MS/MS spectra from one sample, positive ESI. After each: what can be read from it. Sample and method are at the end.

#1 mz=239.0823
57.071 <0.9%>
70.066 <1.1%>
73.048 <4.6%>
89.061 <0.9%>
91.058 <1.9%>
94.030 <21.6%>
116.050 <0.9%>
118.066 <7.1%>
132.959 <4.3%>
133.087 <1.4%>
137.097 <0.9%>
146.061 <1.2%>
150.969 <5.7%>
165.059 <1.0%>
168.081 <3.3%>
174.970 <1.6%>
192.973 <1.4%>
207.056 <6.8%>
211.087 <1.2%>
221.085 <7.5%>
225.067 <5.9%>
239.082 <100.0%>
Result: C14H11N2O2+; most likely C14H10N2O2 as [M+H]+. No structure assigned. RT = 5.6 min.
Peaks:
- 94.030 = C5H4NO+
- 116.050 = C8H6N+
- 118.066 = C8H8N+
- 146.061 = C9H8NO+ (C5H3NO lost)
- 168.081 = C12H10N+ (C2HNO2 lost)
- 207.056 = C13H7N2O+ (CH4O lost)
- 211.087 = C13H11N2O+ (CO lost)
- 225.067 = C13H9N2O2+ (CH2 lost)
- 239.082 = precursor
Structure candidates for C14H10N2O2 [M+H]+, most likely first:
- 3-benzylpyrrolo[1,2-a]pyrazine-1,4-dione, O=C1N=C(Cc2ccccc2)C(=O)n2cccc21 0.12
- other 0.88

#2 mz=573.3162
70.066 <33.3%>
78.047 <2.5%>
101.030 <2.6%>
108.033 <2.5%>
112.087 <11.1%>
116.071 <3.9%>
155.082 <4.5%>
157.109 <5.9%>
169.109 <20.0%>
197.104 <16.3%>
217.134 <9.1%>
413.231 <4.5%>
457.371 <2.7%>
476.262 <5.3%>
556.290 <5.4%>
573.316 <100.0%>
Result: [M+H]+ of C27H40N8O6; a weak lead is NC(N)=NCCCC(N)C(=O)NCC(=O)N1CCCC1C(=O)NC(Cc1ccccc1)C(=O)N1CCCC1C(=O)O or something close to it. Likely class: Polypeptides. RT = 5.6 min.
Peaks:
- 70.066 = C4H8N+
- 112.087 = C5H10N3+
- 116.071 = C5H10NO2+
- 155.082 = C7H11N2O2+
- 157.109 = C6H13N4O+
- 169.109 = C7H13N4O+
- 197.104 = C8H13N4O2+
- 217.134 = C13H17N2O+
- 413.231 = C21H29N6O3+
- 556.290 = C27H38N7O6+ (NH3 lost)
- 573.316 = precursor
Structure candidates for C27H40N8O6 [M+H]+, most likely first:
- NC(N)=NCCCC(N)C(=O)NCC(=O)N1CCCC1C(=O)NC(Cc1ccccc1)C(=O)N1CCCC1C(=O)O 0.12
- other 0.88

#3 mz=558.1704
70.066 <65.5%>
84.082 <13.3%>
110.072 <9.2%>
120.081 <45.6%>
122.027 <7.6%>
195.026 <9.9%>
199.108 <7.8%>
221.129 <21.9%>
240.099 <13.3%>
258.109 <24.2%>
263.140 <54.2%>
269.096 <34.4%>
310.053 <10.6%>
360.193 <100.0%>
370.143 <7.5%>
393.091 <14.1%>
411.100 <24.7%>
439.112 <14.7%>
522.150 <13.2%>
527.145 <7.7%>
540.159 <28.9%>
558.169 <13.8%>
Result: Best ion formula, uncertain: C22H32N5O8S2+. RT = 5.6 min.
Peaks:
- 70.066 = C4H8N+
- 84.082 = C5H10N+
- 110.072 = C5H8N3+
- 120.081 = C8H10N+
- 122.027 = C3H8NO2S+
- 199.108 = C9H15N2O3+
- 221.129 = C12H17N2O2+
- 240.099 = C10H14N3O4+
- 258.109 = C10H16N3O5+
- 263.140 = C14H19N2O3+
- 310.053 = C9H16N3O5S2+
- 439.112 = C18H23N4O5S2+
- 522.150 = C22H28N5O6S2+ (2 H2O lost)
- 540.159 = C22H30N5O7S2+ (H2O lost)
- 558.169 = precursor

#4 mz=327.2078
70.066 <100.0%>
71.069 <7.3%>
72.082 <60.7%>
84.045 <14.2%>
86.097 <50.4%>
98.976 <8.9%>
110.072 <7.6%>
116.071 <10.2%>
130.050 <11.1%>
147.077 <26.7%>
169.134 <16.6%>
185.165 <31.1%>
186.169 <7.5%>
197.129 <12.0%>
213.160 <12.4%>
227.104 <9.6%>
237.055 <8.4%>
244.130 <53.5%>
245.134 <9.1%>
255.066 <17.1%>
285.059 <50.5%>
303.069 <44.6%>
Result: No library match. No formula scored well. By mass alone: 169.134 C9H17N2O+, 116.071 C5H10NO2+, 110.072 C5H8N3+, 86.097 C5H12N+, 84.045 C4H6NO+. Often a marker: 86.097 (leucine or isoleucine immonium); isomers are possible. RT = 5.6 min

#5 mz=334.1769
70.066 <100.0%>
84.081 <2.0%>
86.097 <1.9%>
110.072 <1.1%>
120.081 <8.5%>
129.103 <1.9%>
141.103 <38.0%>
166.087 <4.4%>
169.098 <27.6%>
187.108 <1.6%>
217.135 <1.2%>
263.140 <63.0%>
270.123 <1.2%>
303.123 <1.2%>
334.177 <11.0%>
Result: Likely Ala-Pro-Phe, CC(N)C(=O)N1CCCC1C(=O)NC(Cc1ccccc1)C(=O)O or a close isomer (C17H23N3O4, [M+H]+). Likely class: Polypeptides. RT = 5.7 min.
Peaks:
- 70.066 = C4H8N+
- 120.081 = C8H10N+
- 141.103 = C7H13N2O+
- 166.087 = C9H12NO2+
- 169.098 = C8H13N2O2+
- 263.140 = C14H19N2O3+ (C3H5NO lost)
- 334.177 = precursor
Structure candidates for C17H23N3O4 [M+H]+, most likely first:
- Ala-Pro-Phe, CC(N)C(=O)N1CCCC1C(=O)NC(Cc1ccccc1)C(=O)O 0.74
- other 0.26

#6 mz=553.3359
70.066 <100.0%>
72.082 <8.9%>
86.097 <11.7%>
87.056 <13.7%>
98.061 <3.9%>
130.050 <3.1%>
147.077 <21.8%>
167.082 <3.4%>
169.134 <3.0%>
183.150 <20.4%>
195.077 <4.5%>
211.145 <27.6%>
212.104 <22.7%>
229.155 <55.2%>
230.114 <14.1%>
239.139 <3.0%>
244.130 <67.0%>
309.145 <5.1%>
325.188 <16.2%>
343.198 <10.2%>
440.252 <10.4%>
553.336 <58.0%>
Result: C26H45N6O7+; most likely C26H44N6O7 as [M+H]+. No structure assigned. RT = 5.7 min.
Peaks:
- 70.066 = C4H8N+
- 72.082 = C4H10N+
- 86.097 = C5H12N+
- 87.056 = C3H7N2O+
- 147.077 = C5H11N2O3+
- 183.150 = C10H19N2O+
- 195.077 = C9H11N2O3+
- 211.145 = C11H19N2O2+
- 212.104 = C9H14N3O3+
- 229.155 = C11H21N2O3+
- 230.114 = C9H16N3O4+
- 244.130 = C10H18N3O4+
- 309.145 = C15H21N2O5+
- 325.188 = C15H25N4O4+
- 343.198 = C15H27N4O5+
- 440.252 = C20H34N5O6+
- 553.336 = precursor
Structure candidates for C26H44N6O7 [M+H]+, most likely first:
- CC(C)CC(N)C(=O)N1CCCC1C(=O)NC(C(=O)N1CCCC1C(=O)NC(CCC(N)=O)C(=O)O)C(C)C 0.20
- other 0.80

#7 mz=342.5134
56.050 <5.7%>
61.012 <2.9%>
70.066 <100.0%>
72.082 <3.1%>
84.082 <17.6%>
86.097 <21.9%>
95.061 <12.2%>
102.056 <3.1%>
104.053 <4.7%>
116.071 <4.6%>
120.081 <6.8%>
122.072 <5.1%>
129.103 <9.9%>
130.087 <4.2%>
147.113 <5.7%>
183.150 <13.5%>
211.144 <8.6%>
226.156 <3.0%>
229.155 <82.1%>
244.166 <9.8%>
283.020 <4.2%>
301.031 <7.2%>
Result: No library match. No formula scored well. By mass alone: 129.103 C6H13N2O+, 122.072 C6H8N3+, 120.081 C8H10N+, 95.061 C5H7N2+, 86.097 C5H12N+, 84.082 C5H10N+. Often a marker: 86.097 (leucine or isoleucine immonium), 84.082 (lysine or pipecolate immonium); isomers are possible. RT = 5.7 min

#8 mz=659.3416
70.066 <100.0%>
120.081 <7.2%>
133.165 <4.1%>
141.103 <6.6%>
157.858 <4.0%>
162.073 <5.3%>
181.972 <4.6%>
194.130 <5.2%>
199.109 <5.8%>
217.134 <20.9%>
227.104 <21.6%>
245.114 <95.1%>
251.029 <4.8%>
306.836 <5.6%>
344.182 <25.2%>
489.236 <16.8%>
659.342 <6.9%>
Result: [M+H]+ of C32H46N6O9; a weak lead is CC(NC(=O)C(N)C(C)C)C(=O)N1CCCC1C(=O)NC(Cc1ccccc1)C(=O)N1CCCC1C(=O)NC(CCC(=O)O)C(=O)O or something close to it. Likely class: Carboxylic acids and derivatives. A better scan would help confirm this. RT = 5.7 min.
Peaks:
- 70.066 = C4H8N+
- 120.081 = C8H10N+
- 141.103 = C7H13N2O+
- 194.130 = C10H16N3O+
- 199.109 = C9H15N2O3+
- 217.134 = C13H17N2O+
- 227.104 = C10H15N2O4+
- 245.114 = C10H17N2O5+
- 344.182 = C15H26N3O6+
- 489.236 = C24H33N4O7+
- 659.342 = precursor
Structure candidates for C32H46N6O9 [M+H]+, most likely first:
- CC(NC(=O)C(N)C(C)C)C(=O)N1CCCC1C(=O)NC(Cc1ccccc1)C(=O)N1CCCC1C(=O)NC(CCC(=O)O)C(=O)O 0.66
- other 0.34

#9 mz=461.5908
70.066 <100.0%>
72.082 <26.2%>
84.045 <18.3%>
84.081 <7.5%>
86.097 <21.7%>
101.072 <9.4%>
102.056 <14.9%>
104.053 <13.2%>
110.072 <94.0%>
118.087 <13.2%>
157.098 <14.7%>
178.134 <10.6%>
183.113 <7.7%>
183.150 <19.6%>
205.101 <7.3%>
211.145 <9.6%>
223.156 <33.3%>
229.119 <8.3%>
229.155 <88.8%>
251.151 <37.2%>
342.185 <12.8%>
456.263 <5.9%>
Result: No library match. No formula scored well. By mass alone: 157.098 C7H13N2O2+, 118.087 C5H12NO2+, 110.072 C5H8N3+, 102.056 C4H8NO2+, 101.072 C4H9N2O+, 86.097 C5H12N+, 84.081 C5H10N+, 84.045 C4H6NO+. Often a marker: 110.072 (histidine immonium), 86.097 (leucine or isoleucine immonium), 84.045 (glutamate or glutamine fragment); isomers are possible. RT = 5.7 min

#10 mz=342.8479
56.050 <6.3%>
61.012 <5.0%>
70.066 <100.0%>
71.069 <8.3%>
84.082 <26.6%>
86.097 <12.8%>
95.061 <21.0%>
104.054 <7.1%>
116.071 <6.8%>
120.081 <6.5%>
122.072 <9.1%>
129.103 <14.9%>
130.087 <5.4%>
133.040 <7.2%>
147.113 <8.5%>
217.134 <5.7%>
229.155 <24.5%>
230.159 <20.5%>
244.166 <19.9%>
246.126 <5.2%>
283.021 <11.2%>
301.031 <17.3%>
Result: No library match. No formula scored well. By mass alone: 130.087 C6H12NO2+, 129.103 C6H13N2O+, 122.072 C6H8N3+, 120.081 C8H10N+, 116.071 C5H10NO2+, 95.061 C5H7N2+, 86.097 C5H12N+, 84.082 C5H10N+. Often a marker: 84.082 (lysine or pipecolate immonium); isomers are possible. RT = 5.7 min

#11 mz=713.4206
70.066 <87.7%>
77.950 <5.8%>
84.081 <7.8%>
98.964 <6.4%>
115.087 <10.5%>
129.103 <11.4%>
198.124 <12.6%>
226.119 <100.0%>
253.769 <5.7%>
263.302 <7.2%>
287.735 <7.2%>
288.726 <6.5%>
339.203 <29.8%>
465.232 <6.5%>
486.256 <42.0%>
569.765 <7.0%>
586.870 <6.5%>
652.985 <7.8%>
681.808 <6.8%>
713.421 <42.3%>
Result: C32H57N8O10+; most likely C32H56N8O10 as [M+H]+. No structure assigned. RT = 5.7 min.
Peaks:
- 70.066 = C4H8N+
- 84.081 = C5H10N+
- 115.087 = C5H11N2O+
- 129.103 = C6H13N2O+
- 198.124 = C9H16N3O2+
- 226.119 = C10H16N3O3+
- 465.232 = C17H33N6O9+
- 486.256 = C19H34N8O7+•
- 713.421 = precursor

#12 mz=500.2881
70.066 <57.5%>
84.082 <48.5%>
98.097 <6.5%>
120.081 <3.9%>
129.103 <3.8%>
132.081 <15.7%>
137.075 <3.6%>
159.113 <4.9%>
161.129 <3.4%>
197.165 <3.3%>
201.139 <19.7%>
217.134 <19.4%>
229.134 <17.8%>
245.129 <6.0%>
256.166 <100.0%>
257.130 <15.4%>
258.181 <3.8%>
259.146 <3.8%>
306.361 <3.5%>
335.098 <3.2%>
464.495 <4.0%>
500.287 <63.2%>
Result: Best ion formula, uncertain: C26H38N5O5+. RT = 5.7 min.
Peaks:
- 70.066 = C4H8N+
- 84.082 = C5H10N+
- 98.097 = C6H12N+
- 132.081 = C9H10N+
- 159.113 = C7H15N2O2+
- 201.139 = C13H17N2+
- 217.134 = C13H17N2O+
- 229.134 = C14H17N2O+
- 245.129 = C14H17N2O2+
- 256.166 = C12H22N3O3+
- 257.130 = C15H17N2O2+
- 500.287 = precursor

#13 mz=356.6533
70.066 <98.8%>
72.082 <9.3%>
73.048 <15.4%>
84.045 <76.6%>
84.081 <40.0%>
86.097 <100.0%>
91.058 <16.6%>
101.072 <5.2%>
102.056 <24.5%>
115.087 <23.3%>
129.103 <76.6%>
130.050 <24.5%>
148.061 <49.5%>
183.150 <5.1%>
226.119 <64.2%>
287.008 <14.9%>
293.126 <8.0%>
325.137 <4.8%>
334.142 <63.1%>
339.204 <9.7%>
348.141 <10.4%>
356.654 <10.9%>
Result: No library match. No formula scored well. By mass alone: 148.061 C5H10NO4+, 130.050 C5H8NO3+, 129.103 C6H13N2O+, 115.087 C5H11N2O+, 102.056 C4H8NO2+, 101.072 C4H9N2O+, 86.097 C5H12N+, 84.081 C5H10N+, 84.045 C4H6NO+. Often a marker: 86.097 (leucine or isoleucine immonium), 84.081 (lysine or pipecolate immonium), 84.045 (glutamate or glutamine fragment); isomers are possible. RT = 5.7 min

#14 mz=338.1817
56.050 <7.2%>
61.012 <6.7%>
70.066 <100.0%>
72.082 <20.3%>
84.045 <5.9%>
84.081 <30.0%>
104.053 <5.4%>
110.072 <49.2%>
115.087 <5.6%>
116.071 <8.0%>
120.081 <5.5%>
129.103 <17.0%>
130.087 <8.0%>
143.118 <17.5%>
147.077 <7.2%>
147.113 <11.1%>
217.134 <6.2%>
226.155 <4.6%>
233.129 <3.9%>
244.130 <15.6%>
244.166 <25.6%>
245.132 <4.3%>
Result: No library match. No formula scored well. By mass alone: 147.113 C6H15N2O2+, 147.077 C5H11N2O3+, 143.118 C7H15N2O+, 130.087 C6H12NO2+, 129.103 C6H13N2O+, 120.081 C8H10N+, 116.071 C5H10NO2+, 115.087 C5H11N2O+, 110.072 C5H8N3+, 84.081 C5H10N+, 84.045 C4H6NO+. Often a marker: 110.072 (histidine immonium), 84.081 (lysine or pipecolate immonium); isomers are possible. RT = 5.7 min

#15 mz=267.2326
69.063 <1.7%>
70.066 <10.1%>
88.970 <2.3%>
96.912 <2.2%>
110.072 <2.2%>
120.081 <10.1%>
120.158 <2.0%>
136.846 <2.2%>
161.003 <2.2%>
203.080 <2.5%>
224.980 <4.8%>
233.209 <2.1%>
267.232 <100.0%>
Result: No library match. No formula scored well. RT = 5.7 min

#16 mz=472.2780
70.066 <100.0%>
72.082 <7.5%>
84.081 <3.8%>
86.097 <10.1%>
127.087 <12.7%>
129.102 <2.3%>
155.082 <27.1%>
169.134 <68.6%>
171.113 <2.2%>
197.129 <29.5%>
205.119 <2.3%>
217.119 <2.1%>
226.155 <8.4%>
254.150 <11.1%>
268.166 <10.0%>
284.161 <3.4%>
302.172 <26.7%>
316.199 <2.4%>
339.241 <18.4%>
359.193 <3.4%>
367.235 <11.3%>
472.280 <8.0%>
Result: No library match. No formula scored well. By mass alone: 169.134 C9H17N2O+, 155.082 C7H11N2O2+, 127.087 C6H11N2O+, 86.097 C5H12N+. RT = 5.7 min

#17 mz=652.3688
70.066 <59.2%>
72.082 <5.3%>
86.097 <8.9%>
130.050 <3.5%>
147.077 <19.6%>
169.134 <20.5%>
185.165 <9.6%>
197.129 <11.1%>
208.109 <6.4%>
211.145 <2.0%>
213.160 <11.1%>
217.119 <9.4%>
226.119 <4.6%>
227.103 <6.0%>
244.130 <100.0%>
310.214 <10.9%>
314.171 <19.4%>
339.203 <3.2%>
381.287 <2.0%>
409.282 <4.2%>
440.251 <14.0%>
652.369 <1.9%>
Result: C30H50N7O9+; most likely C30H49N7O9 as [M+H]+. No structure assigned. RT = 5.8 min.
Peaks:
- 70.066 = C4H8N+
- 72.082 = C4H10N+
- 86.097 = C5H12N+
- 147.077 = C5H11N2O3+
- 169.134 = C9H17N2O+
- 185.165 = C10H21N2O+
- 197.129 = C10H17N2O2+
- 208.109 = C10H14N3O2+
- 213.160 = C11H21N2O2+
- 217.119 = C9H17N2O4+
- 226.119 = C10H16N3O3+
- 227.103 = C10H15N2O4+
- 244.130 = C10H18N3O4+
- 310.214 = C16H28N3O3+
- 314.171 = C14H24N3O5+
- 440.251 = C20H34N5O6+
- 652.369 = precursor

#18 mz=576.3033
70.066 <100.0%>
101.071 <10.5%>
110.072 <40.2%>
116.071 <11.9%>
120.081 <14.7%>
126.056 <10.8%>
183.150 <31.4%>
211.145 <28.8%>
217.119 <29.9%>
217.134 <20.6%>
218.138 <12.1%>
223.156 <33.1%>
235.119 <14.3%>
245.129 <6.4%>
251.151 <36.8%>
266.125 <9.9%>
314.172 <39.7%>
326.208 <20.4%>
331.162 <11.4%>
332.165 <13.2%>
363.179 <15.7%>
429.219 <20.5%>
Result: C28H42N5O8+; most likely C28H41N5O8 as [M+H]+. No structure assigned. RT = 5.8 min.
Peaks:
- 70.066 = C4H8N+
- 101.071 = C4H9N2O+
- 110.072 = C5H8N3+
- 116.071 = C5H10NO2+
- 120.081 = C8H10N+
- 126.056 = C6H8NO2+
- 183.150 = C10H19N2O+
- 211.145 = C11H19N2O2+
- 217.119 = C9H17N2O4+
- 217.134 = C13H17N2O+
- 223.156 = C11H19N4O+
- 245.129 = C14H17N2O2+
- 266.125 = C11H16N5O3+
- 314.172 = C14H24N3O5+
- 326.208 = C16H28N3O4+
- 331.162 = C13H23N4O6+
- 429.219 = C27H29N2O3+

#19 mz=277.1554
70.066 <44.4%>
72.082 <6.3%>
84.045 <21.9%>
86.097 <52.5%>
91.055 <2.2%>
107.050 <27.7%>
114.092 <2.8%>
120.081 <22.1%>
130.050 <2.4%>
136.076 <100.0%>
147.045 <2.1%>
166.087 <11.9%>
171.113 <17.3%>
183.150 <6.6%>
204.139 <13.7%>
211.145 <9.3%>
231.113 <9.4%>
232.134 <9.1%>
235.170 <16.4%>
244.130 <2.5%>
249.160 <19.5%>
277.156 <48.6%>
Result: [M+H]+ of C15H20N2O3; a weak lead is Cyclo(Tyr-Leu), CC(C)CC1NC(=O)C(Cc2ccc(O)cc2)NC1=O or something close to it. Likely class: Carboxylic acids and derivatives. RT = 5.8 min.
Peaks:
- 70.066 = C4H8N+
- 72.082 = C4H10N+
- 84.045 = C4H6NO+
- 86.097 = C5H12N+
- 107.050 = C7H7O+
- 120.081 = C8H10N+
- 136.076 = C8H10NO+
- 166.087 = C9H12NO2+
- 171.113 = C8H15N2O2+
- 204.139 = C13H18NO+ (C2H3NO2 lost)
- 211.145 = C11H19N2O2+ (C4H2O lost)
- 231.113 = C13H15N2O2+ (C2H6O lost)
- 232.134 = C14H18NO2+ (CH3NO lost)
- 249.160 = C14H21N2O2+ (CO lost)
- 277.156 = precursor
Structure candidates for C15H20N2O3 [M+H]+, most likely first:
- Cyclo(Tyr-Leu), CC(C)CC1NC(=O)C(Cc2ccc(O)cc2)NC1=O 0.20
- CCC(C)C1NC(=O)C(Cc2ccc(O)cc2)NC1=O 0.13
- other 0.67

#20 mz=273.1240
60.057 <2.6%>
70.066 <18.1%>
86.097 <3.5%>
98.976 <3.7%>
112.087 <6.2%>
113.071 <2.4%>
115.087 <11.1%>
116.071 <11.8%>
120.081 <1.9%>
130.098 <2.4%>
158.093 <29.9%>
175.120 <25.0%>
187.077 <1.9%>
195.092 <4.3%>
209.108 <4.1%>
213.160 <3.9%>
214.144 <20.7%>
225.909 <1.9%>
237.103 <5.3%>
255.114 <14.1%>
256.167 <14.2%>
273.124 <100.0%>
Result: C15H17N2O3+; most likely C15H16N2O3 as [M+H]+. No structure assigned. RT = 5.8 min

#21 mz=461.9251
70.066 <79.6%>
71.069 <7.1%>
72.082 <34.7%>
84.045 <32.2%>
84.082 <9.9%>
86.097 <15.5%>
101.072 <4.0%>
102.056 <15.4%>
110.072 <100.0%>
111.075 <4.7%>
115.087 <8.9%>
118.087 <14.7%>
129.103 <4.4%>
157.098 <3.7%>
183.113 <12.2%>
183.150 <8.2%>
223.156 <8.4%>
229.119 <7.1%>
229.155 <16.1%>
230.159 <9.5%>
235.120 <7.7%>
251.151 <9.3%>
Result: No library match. No formula scored well. By mass alone: 118.087 C5H12NO2+, 115.087 C5H11N2O+, 110.072 C5H8N3+, 102.056 C4H8NO2+, 86.097 C5H12N+, 84.045 C4H6NO+. Often a marker: 110.072 (histidine immonium), 86.097 (leucine or isoleucine immonium), 84.045 (glutamate or glutamine fragment); isomers are possible. RT = 5.8 min

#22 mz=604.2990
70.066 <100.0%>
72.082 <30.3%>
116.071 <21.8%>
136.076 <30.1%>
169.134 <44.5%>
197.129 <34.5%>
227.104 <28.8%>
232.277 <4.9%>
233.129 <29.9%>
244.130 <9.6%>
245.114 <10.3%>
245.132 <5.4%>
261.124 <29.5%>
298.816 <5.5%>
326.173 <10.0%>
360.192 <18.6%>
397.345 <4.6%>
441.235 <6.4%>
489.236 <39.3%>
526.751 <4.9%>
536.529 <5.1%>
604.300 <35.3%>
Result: Likely beta-casochemotide-1, CC(C)C(NC(=O)C1CCCN1C(=O)C(N)Cc1ccc(O)cc1)C(=O)NC(CCC(=O)O)C(=O)N1CCCC1C(=O)O or a close isomer (C29H41N5O9, [M+H]+). Likely class: Polypeptides. RT = 5.8 min.
Peaks:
- 70.066 = C4H8N+
- 72.082 = C4H10N+
- 116.071 = C5H10NO2+
- 136.076 = C8H10NO+
- 169.134 = C9H17N2O+
- 197.129 = C10H17N2O2+
- 227.104 = C10H15N2O4+
- 233.129 = C13H17N2O2+
- 244.130 = C10H18N3O4+
- 245.114 = C10H17N2O5+
- 261.124 = C14H17N2O3+
- 326.173 = C15H24N3O5+
- 360.192 = C19H26N3O4+
- 441.235 = C20H33N4O7+
- 489.236 = C24H33N4O7+
- 604.300 = precursor
Structure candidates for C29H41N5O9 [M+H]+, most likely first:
- beta-casochemotide-1, CC(C)C(NC(=O)C1CCCN1C(=O)C(N)Cc1ccc(O)cc1)C(=O)NC(CCC(=O)O)C(=O)N1CCCC1C(=O)O 0.75
- other 0.25

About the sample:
Source: Pseudomonas frederiksbergensis
MS platform: Q Exactive
Preparation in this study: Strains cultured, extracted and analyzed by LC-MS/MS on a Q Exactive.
Strain: OS210
Dataset: Tiny Earth JGI strains Batch 1
MassIVE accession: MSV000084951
